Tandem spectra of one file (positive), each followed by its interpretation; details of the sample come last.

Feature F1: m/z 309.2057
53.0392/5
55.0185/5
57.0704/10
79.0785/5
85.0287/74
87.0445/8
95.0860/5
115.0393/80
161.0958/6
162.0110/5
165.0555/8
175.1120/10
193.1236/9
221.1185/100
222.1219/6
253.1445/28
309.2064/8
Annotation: Fragment formulas: 221.1185 C13H17O3+, 115.0393 C5H7O3+. Likely formula C18H28O4 ([M+H]+, ion C18H29O4+). Retention 6.3 min.

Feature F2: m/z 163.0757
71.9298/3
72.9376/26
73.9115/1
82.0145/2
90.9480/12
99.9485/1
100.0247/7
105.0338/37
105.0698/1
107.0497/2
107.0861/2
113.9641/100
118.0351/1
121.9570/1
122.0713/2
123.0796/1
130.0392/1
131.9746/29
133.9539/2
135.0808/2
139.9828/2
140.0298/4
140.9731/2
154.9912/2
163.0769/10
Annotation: The ion is C10H11O2+. Much of the strong signal is not assigned to this ion. Retention 6.4 min.

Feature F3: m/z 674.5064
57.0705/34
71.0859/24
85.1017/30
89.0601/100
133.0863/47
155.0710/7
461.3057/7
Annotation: Main product ions: 133.0863 C6H13O3+, 89.0601 C4H9O2+, 85.1017 C6H13+, 57.0705 C4H9+. Tentatively CCCCCCCCCCCOCCOCCOCCOCCOCCOCCOCCOCCOCCOCCOCCO or a related isomer (C33H68O12, [M+NH4]+). Class: Organooxygen compounds. Retention 6.4 min.
Possible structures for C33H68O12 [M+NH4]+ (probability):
  CCCCCCCCCCCOCCOCCOCCOCCOCCOCCOCCOCCOCCOCCOCCO: 0.64
  something else: 0.36

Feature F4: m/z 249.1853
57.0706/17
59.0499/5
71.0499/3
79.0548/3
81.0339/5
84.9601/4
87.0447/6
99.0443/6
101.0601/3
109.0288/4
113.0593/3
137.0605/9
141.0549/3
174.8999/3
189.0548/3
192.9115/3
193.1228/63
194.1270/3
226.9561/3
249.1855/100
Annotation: Precursor loses C4H8 to 193.1228. Assigned ions: 193.1228 C12H17O2+, 137.0605 C8H9O2+, 99.0443 C5H7O2+, 87.0447 C4H7O2+, 81.0339 C5H5O+, 57.0706 C4H9+. Tentatively 3',5'-Bis(tert-butyl)-4'-hydroxyacetophenone, CC(=O)c1cc(C(C)(C)C)c(O)c(C(C)(C)C)c1 or a related isomer (C16H24O2, [M+H]+). Retention 6.4 min.
Possible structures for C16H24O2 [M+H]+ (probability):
  3',5'-Bis(tert-butyl)-4'-hydroxyacetophenone, CC(=O)c1cc(C(C)(C)C)c(O)c(C(C)(C)C)c1: 0.42
  something else: 0.58

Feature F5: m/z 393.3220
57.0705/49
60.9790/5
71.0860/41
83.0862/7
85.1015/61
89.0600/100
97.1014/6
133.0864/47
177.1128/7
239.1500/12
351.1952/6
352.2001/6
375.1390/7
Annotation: Main product ions: 239.1500 C10H23O6+, 97.1014 C7H13+, 85.1015 C6H13+, 83.0862 C6H11+, 71.0860 C5H11+, 57.0705 C4H9+. [M+H]+ of C21H44O6; probably 2-[2-[2-[2-(2-undecoxyethoxy)ethoxy]ethoxy]ethoxy]ethanol, CCCCCCCCCCCOCCOCCOCCOCCOCCO or a near isomer. Class: Organooxygen compounds. Retention 6.3 min.
Possible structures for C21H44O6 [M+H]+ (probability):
  2-[2-[2-[2-(2-undecoxyethoxy)ethoxy]ethoxy]ethoxy]ethanol, CCCCCCCCCCCOCCOCCOCCOCCOCCO: 0.71
  something else: 0.29

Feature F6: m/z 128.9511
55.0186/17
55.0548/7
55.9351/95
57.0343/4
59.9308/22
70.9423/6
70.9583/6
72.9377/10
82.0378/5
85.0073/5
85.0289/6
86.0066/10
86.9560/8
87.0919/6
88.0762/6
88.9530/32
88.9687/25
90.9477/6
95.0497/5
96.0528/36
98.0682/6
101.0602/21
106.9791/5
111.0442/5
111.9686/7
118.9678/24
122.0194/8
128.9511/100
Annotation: Likely inorganic or metal-containing ion. This scan alone may not settle the call. Retention 6.4 min.

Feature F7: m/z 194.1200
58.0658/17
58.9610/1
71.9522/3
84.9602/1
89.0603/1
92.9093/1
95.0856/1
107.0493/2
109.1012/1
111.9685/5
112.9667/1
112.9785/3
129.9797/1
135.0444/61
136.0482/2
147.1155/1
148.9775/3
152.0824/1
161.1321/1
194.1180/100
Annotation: Fragment formulas: 135.0444 C8H7O2+, 58.0658 C3H8N+. Likely formula C11H15NO2 ([M+H]+, ion C11H16NO2+). Retention 6.3 min.
Possible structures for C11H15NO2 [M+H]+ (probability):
  Butyl 4-aminobenzoate, CCCCOC(=O)c1ccc(N)cc1: 0.35
  pentyl pyridine-4-carboxylate, CCCCCOC(=O)c1ccncc1: 0.04
  something else: 0.61

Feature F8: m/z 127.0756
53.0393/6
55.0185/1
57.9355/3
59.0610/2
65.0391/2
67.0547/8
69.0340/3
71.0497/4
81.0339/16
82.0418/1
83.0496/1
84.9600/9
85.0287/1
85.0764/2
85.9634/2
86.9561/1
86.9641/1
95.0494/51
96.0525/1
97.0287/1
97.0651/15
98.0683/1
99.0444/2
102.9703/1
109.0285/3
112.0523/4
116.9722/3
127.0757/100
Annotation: Precursor loses CH2O to 97.0651, CH4O to 95.0494, C2H6O to 81.0339, C2H4O2 to 67.0547. Peaks explained: 97.0651 C6H9O+, 95.0494 C6H7O+, 81.0339 C5H5O+. Likely formula C7H10O2 ([M+H]+, ion C7H11O2+). Retention 6.5 min.

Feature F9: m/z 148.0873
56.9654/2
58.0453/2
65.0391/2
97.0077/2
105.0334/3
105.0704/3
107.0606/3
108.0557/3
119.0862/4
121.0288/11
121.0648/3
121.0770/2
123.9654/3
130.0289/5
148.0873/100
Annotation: Precursor loses HCN to 121.0770. Peaks explained: 121.0770 C7H9N2+, 108.0557 C5H6N3+, 107.0606 C6H7N2+, 65.0391 C5H5+. Best ion formula, uncertain: C8H10N3+. Retention 6.4 min.

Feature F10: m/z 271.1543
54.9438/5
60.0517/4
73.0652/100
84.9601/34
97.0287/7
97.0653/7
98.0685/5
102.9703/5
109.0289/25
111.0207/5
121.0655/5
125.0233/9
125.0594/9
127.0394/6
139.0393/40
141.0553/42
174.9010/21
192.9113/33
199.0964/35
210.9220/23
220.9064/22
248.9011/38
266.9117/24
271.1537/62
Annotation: By mass alone: 141.0553 C7H9O3+, 139.0393 C7H7O3+, 109.0289 C6H5O2+, 97.0653 C6H9O+, 73.0652 C4H9O+. Ranked ion formulas (unconfirmed): C14H23O5+ (score 0.13, explains 55%). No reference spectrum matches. Retention 6.3 min.

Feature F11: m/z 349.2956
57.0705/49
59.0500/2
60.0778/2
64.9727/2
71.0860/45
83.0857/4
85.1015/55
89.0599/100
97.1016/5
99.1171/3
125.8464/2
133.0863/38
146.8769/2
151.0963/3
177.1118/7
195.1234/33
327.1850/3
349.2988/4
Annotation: Peaks explained: 195.1234 C8H19O5+, 97.1016 C7H13+, 85.1015 C6H13+, 83.0857 C6H11+, 71.0860 C5H11+, 57.0705 C4H9+. [M+H]+ of C19H40O5; probably 2-[2-[2-(2-undecoxyethoxy)ethoxy]ethoxy]ethanol, CCCCCCCCCCCOCCOCCOCCOCCO or a near isomer. Retention 6.3 min.
Possible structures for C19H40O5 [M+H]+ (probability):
  2-[2-[2-(2-undecoxyethoxy)ethoxy]ethoxy]ethanol, CCCCCCCCCCCOCCOCCOCCOCCO: 0.72
  something else: 0.28

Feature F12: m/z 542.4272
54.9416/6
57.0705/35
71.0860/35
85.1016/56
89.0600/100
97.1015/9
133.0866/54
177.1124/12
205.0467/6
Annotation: Fragment formulas: 133.0866 C6H13O3+, 89.0600 C4H9O2+, 85.1016 C6H13+, 71.0860 C5H11+. Tentatively CCCCCCCCCCCOCCOCCOCCOCCOCCOCCOCCOCCO or a related isomer (C27H56O9, [M+NH4]+). Retention 6.3 min.
Possible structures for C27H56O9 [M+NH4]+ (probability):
  CCCCCCCCCCCOCCOCCOCCOCCOCCOCCOCCOCCO: 0.60
  something else: 0.40

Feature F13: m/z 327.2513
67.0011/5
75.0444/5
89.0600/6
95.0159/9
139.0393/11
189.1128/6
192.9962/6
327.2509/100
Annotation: Best ion formula, uncertain: C17H36NaO4+. This ion alone may not settle the call. Retention 6.3 min.

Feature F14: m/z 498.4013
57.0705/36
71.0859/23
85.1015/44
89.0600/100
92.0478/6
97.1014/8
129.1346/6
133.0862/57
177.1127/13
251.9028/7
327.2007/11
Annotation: Main product ions: 177.1127 C8H17O4+, 133.0862 C6H13O3+, 89.0600 C4H9O2+, 85.1015 C6H13+, 71.0859 C5H11+, 57.0705 C4H9+. Tentatively CCCCCCCCCCCOCCOCCOCCOCCOCCOCCOCCO or a related isomer (C25H52O8, [M+NH4]+). Retention 6.3 min.
Possible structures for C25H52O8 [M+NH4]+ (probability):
  CCCCCCCCCCCOCCOCCOCCOCCOCCOCCOCCO: 0.69
  something else: 0.31

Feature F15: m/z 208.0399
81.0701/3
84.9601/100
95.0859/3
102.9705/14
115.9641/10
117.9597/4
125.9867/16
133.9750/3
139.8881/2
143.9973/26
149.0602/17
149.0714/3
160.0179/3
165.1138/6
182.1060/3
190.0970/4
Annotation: Probably not a sample metabolite as such: calcium adduct ion, CaC7H10N3O2+. Retention 6.4 min.

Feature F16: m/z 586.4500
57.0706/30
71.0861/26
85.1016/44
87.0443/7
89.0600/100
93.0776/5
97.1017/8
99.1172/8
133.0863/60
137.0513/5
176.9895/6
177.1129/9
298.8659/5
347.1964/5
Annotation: Peaks explained: 133.0863 C6H13O3+, 89.0600 C4H9O2+, 85.1016 C6H13+, 57.0706 C4H9+. Tentatively CCCCCCCCCCCOCCOCCOCCOCCOCCOCCOCCOCCOCCO or a related isomer (C29H60O10, [M+NH4]+). Retention 6.3 min.
Possible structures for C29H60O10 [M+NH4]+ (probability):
  CCCCCCCCCCCOCCOCCOCCOCCOCCOCCOCCOCCOCCO: 0.52
  something else: 0.48

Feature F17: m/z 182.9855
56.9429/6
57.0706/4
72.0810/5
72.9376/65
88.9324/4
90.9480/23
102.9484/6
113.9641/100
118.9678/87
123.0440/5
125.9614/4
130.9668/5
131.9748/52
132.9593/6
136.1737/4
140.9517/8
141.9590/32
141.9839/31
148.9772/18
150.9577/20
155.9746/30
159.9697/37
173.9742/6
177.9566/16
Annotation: Likely inorganic or metal-containing ion. Retention 6.4 min.

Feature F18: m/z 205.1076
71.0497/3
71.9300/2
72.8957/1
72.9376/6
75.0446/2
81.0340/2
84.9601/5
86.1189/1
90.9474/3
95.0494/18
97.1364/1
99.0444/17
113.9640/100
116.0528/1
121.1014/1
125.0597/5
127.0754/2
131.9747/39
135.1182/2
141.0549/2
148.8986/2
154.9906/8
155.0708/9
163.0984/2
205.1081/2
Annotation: Best ion formula, uncertain: C9H17O5+. This ion alone may not settle the call. Much of the strong signal is not assigned to this ion. Retention 6.5 min.

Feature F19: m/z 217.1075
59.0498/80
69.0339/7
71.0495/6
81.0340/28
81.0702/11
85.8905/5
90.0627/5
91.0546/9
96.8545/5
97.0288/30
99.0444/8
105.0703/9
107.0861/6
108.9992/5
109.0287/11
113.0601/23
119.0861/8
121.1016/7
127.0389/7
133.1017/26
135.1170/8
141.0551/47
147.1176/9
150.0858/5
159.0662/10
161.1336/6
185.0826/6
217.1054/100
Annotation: By mass alone: 141.0551 C7H9O3+, 113.0601 C6H9O2+, 97.0288 C5H5O2+, 81.0340 C5H5O+, 59.0498 C3H7O+. Formula: undetermined. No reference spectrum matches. Retention 6.4 min.

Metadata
Source: Homo sapiens
Acquired on: Q Exactive
Preparation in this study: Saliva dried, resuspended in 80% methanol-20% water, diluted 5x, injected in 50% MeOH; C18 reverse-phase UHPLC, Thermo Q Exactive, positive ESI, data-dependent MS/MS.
Extract: 80% methanol
Time: 16:00 h
Material: saliva
Study: SEED - Saliva Dataset
Repository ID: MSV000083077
